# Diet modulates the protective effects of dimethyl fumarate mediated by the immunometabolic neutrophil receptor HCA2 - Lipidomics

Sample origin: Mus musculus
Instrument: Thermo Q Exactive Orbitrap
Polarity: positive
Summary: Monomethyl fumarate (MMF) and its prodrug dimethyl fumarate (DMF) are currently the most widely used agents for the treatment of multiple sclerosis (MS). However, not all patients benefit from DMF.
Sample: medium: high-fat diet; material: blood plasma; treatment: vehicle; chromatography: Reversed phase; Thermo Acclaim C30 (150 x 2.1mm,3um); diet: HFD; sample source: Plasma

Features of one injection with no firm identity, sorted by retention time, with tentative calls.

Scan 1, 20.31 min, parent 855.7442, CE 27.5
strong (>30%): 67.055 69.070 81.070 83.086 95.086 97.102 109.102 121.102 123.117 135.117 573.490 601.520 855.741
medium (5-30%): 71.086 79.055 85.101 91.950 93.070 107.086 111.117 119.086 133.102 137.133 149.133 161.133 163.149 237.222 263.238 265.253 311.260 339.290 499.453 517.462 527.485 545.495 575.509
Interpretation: Best ion formula, uncertain: C55H99O6+.

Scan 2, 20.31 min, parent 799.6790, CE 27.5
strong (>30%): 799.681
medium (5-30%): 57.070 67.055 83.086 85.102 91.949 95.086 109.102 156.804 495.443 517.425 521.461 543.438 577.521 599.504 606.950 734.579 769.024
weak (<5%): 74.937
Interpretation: Fragment formulas: 599.504 C37H68NaO4+, 543.438 C33H60NaO4+, 521.461 C33H61O4+, 95.086 C7H11+. C49H92NaO6+; most likely C49H92O6 as [M+Na]+. No structure assigned. (p = 0.71)

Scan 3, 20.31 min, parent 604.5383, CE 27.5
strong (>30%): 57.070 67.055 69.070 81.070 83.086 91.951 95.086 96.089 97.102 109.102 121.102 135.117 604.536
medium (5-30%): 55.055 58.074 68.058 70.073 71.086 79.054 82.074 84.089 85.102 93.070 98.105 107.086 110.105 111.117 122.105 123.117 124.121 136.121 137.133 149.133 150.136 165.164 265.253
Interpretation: Best ion formula, uncertain: C39H71O4+.
